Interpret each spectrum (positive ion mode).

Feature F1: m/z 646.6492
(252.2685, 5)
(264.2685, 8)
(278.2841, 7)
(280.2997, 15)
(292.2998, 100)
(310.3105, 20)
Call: Best ion formula, uncertain: C43H84NO2+. tR 66.6 min.

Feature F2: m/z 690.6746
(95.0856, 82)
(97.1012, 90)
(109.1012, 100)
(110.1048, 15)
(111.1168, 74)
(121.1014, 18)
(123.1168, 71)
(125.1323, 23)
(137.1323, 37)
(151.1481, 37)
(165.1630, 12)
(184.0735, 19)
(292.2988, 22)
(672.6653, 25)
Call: Mass differences fit H2O to 672.6653. Likely the lipid Cer 45:2;O2 (C45H87NO3, [M+H]+). tR 66.7 min.

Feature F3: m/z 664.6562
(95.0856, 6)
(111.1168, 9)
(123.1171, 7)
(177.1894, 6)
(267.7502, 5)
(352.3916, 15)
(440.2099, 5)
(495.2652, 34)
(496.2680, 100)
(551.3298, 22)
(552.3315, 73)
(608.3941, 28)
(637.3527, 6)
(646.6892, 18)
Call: Best ion formula, uncertain: C43H86NO3+. tR 66.7 min.

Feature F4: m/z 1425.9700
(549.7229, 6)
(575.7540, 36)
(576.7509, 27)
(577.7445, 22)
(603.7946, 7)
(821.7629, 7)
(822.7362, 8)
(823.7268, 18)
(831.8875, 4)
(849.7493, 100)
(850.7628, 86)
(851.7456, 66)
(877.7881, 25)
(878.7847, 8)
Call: Best ion formula, uncertain: C77H144NaO17P2+. This scan alone may not settle the call. Much of the strong signal is not assigned to this ion. tR 66.7 min.

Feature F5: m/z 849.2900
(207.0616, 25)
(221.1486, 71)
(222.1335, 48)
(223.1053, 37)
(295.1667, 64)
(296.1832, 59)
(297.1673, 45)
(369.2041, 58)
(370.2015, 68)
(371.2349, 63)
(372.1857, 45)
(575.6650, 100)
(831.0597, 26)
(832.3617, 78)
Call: Likely siloxane background ion. This scan alone may not settle the call. tR 66.7 min.

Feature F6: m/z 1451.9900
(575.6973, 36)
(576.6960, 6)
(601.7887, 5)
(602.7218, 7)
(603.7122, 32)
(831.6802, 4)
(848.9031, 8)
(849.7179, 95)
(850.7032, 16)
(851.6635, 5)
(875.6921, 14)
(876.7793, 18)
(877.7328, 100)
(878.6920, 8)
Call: Best ion formula, uncertain: C79H146NaO17P2+. This scan alone may not settle the call. Much of the strong signal is not assigned to this ion. tR 66.7 min.

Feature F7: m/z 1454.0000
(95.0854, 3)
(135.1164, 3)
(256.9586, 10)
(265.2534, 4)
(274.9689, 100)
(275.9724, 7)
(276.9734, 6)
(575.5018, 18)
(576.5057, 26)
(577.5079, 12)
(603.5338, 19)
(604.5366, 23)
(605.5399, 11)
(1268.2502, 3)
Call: Best ion formula, uncertain: C79H146NaO17P2+. The selected precursor is its M+2 isotope peak. tR 66.8 min.

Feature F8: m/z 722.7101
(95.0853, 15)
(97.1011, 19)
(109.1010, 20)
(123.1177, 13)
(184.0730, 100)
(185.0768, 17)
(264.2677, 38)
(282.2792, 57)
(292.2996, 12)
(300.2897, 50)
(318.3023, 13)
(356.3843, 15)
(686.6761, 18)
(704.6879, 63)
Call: Fragments with one fitting formula: 123.1177 C9H15+, 109.1010 C8H13+, 97.1011 C7H13+, 95.0853 C7H11+. tR 66.8 min.

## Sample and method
Species: Homo sapiens
MS platform: LTQ Orbitrap Velos
Preparation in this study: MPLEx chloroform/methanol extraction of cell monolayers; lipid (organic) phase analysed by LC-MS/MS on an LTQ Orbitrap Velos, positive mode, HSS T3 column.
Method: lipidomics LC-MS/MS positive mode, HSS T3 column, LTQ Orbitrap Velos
Material: primary human airway epithelial cells
Treatment: icMERS-CoV infection
Time: 48 h
Data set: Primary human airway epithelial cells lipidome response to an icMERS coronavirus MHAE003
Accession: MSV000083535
